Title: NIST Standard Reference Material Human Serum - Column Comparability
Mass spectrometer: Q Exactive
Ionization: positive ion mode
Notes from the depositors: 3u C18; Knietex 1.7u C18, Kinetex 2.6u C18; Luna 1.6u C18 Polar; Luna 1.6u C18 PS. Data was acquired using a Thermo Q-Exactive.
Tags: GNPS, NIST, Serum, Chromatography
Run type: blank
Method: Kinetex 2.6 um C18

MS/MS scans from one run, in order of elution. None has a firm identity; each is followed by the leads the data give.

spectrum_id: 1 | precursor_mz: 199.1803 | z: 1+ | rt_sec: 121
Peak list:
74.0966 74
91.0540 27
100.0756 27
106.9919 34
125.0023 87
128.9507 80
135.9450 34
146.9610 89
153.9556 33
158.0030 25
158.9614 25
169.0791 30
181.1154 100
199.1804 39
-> Best ion formula, uncertain: C11H23N2O+. This spectrum alone may not be enough to confirm it. Some main peaks are unassigned, so the spectrum may be mixed.

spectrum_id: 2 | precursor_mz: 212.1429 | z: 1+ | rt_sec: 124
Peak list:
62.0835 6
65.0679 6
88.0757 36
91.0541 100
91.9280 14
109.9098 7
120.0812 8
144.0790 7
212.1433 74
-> Best ion formula, uncertain: C15H18N+. This spectrum alone may not be enough to confirm it.
Peak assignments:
  m/z 212.1433 C15H18N+ (precursor)
  m/z 120.0812 C8H10N+ (loss of C7H8)
  m/z 91.0541 C7H7+

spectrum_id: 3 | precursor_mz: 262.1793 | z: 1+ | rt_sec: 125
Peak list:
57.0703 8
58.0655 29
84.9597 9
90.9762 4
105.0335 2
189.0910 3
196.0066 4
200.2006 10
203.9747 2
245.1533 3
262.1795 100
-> C16H24NO2+; most likely C16H23NO2 as [M+H]+. No structure assigned.
Peak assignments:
  m/z 262.1795 C16H24NO2+ (precursor)
  m/z 245.1533 C16H21O2+ (loss of NH3)
  m/z 189.0910 C12H13O2+ (loss of C4H11N)
  m/z 105.0335 C7H5O+
  m/z 58.0655 C3H8N+
  m/z 57.0703 C4H9+
Structure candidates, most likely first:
  (2,2,6,6-tetramethylpiperidin-4-yl) benzoate, CC1(C)CC(OC(=O)c2ccccc2)CC(C)(C)N1 as [M+H]+ 0.04
  Axomadol, COc1cccc(C2(O)CC(O)CCC2CN(C)C)c1 as [M+H-H2O]+ 0.04
  C#CCOc1ccccc1OCCCNC(C)(C)C as [M+H]+ (in silico) 0.04
  none of these 0.88

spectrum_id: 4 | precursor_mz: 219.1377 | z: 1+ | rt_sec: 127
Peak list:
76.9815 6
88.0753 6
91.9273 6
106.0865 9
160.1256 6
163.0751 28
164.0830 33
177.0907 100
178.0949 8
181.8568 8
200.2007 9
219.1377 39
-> Best ion formula, uncertain: C14H19O2+. Another ion of the same compound would help confirm this.
Peak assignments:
  m/z 219.1377 C14H19O2+ (precursor)
  m/z 177.0907 C11H13O2+ (loss of C3H6)
  m/z 164.0830 C10H12O2+•
  m/z 163.0751 C10H11O2+ (loss of C4H8)

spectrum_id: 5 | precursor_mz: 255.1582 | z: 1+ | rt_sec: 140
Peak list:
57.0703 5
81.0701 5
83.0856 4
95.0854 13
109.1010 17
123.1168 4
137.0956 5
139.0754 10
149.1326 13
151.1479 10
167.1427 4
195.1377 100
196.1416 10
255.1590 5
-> C14H23O4+; most likely C14H22O4 as [M+H]+. No structure assigned.
Peak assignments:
  m/z 255.1590 C14H23O4+ (precursor)
  m/z 195.1377 C12H19O2+ (loss of C2H4O2)
  m/z 167.1427 C11H19O+ (loss of C3H4O3)
  m/z 151.1479 C11H19+
  m/z 149.1326 C11H17+
  m/z 139.0754 C8H11O2+
  m/z 137.0956 C9H13O+
  m/z 123.1168 C9H15+
  m/z 109.1010 C8H13+
  m/z 95.0854 C7H11+
  m/z 83.0856 C6H11+
  m/z 81.0701 C6H9+
  m/z 57.0703 C4H9+

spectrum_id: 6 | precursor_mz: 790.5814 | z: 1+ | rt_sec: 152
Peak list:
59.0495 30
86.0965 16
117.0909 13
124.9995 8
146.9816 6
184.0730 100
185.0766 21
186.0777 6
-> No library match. Formula: undetermined.

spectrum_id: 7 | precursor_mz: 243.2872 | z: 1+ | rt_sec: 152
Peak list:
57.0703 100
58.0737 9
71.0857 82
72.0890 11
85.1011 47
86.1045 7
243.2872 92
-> Composition C16H36N+; not identified further. Class: Organonitrogen compounds. The selected precursor is its M+1 isotope peak.

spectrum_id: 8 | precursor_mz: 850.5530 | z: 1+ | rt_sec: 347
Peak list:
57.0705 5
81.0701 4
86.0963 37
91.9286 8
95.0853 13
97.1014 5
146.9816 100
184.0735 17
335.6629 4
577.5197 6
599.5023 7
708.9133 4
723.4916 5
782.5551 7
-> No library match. Formula: undetermined.

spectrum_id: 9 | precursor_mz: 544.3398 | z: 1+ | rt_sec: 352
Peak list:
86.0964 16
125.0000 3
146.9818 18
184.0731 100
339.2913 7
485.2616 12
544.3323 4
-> Best ion formula, uncertain: C26H52NNaO7P+. Class: Glycerophospholipids.
Peak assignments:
  m/z 544.3323 C26H52NNaO7P+ (precursor)
  m/z 485.2616 C23H43NaO7P+ (loss of C3H9N)
  m/z 146.9818 C2H5NaO4P+
  m/z 86.0964 C5H12N+

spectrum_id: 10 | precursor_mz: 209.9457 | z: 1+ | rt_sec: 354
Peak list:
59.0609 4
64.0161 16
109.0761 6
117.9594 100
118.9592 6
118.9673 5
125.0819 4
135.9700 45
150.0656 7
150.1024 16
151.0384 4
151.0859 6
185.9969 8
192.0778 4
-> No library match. Formula: undetermined.

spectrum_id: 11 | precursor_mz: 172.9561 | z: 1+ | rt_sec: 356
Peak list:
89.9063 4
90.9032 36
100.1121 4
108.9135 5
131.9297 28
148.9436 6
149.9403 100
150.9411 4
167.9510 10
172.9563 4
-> Reads as inorganic or metal-containing ion.

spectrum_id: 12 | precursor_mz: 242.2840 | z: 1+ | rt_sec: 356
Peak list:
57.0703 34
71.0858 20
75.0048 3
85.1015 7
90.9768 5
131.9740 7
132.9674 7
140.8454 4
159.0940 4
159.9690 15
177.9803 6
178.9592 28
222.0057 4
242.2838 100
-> Composition C16H36N+; not identified further. A better scan would help confirm this.

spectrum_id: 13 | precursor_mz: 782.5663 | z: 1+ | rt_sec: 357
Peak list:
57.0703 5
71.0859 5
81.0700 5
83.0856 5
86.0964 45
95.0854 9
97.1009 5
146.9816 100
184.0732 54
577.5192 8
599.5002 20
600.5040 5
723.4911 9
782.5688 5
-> C42H82NNaO8P+; most likely C42H82NO8P as [M+Na]+. No structure assigned. Class: Glycerophospholipids.
Peak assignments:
  m/z 782.5688 C42H82NNaO8P+ (precursor)
  m/z 723.4911 C39H73NaO8P+ (loss of C3H9N)
  m/z 577.5192 C37H69O4+
  m/z 146.9816 C2H5NaO4P+
  m/z 97.1009 C7H13+
  m/z 95.0854 C7H11+
  m/z 86.0964 C5H12N+
  m/z 83.0856 C6H11+
  m/z 81.0700 C6H9+
  m/z 71.0859 C5H11+
  m/z 57.0703 C4H9+

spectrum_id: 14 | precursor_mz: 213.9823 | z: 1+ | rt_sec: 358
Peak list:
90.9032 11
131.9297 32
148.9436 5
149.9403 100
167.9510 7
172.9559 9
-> Reads as inorganic or metal-containing ion.

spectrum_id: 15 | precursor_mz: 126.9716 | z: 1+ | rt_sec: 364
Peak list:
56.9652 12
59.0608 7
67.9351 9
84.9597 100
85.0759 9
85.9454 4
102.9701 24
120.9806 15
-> Reads as inorganic or metal-containing ion.
